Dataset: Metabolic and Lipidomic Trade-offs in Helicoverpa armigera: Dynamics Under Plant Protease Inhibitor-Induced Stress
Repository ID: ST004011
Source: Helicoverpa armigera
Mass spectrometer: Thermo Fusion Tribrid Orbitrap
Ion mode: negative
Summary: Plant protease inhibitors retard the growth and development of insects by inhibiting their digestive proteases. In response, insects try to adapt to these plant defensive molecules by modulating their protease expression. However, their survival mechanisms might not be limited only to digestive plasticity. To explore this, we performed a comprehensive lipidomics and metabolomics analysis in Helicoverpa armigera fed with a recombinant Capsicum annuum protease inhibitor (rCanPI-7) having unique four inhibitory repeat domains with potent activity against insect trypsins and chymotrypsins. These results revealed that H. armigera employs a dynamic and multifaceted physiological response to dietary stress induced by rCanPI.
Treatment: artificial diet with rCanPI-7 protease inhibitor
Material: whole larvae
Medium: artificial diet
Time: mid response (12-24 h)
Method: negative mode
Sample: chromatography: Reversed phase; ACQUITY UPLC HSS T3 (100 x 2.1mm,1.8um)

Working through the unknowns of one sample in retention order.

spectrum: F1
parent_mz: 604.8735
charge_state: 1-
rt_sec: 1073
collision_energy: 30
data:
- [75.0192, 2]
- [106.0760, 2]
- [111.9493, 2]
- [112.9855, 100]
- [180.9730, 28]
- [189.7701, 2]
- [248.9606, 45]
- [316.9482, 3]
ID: Reads as inorganic or metal-containing ion. (p = 0.80)

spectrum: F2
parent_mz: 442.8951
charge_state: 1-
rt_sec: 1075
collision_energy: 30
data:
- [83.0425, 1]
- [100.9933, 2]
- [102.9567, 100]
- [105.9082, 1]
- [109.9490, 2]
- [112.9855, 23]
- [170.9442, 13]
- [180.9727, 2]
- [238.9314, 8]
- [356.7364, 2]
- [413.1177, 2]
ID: Reads as inorganic or metal-containing ion. (p = 0.80)

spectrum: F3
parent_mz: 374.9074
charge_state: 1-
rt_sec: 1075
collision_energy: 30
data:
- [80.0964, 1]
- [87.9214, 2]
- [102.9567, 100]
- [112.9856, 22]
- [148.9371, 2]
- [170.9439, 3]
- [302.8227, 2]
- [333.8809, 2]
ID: Likely salt cluster ion: C5H5O10ClNa5-. (p = 0.97)

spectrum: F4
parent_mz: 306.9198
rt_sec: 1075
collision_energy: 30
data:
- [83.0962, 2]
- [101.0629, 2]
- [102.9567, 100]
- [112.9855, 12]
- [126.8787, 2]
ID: Reads as inorganic or metal-containing ion. (p = 0.65)

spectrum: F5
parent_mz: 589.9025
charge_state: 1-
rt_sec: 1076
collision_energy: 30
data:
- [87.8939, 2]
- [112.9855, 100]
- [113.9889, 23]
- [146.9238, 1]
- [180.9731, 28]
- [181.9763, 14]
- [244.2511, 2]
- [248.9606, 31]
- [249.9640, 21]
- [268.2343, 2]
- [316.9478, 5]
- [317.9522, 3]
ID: Reads as inorganic or metal-containing ion. (p = 0.80)

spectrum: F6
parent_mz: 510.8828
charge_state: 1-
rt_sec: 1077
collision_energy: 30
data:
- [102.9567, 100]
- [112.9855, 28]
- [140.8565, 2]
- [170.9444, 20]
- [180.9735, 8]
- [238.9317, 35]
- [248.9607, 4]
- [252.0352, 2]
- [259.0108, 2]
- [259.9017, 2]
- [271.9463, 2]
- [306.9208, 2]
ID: Reads as inorganic or metal-containing ion. (p = 0.80)

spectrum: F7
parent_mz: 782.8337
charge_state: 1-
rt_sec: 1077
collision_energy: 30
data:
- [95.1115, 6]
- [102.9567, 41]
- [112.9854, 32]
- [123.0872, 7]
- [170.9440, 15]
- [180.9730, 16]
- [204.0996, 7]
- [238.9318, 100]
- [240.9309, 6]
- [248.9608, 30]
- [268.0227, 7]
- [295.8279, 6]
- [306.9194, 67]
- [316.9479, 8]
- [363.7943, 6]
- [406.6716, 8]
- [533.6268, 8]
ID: Likely salt cluster ion: C11H11O22ClNa11-. (p = 0.92)

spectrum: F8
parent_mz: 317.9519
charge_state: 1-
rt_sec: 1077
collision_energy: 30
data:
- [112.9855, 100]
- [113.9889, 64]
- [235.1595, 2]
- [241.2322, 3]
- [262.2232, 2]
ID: Reads as inorganic or metal-containing ion. This scan alone may not settle the call. (p = 0.78)
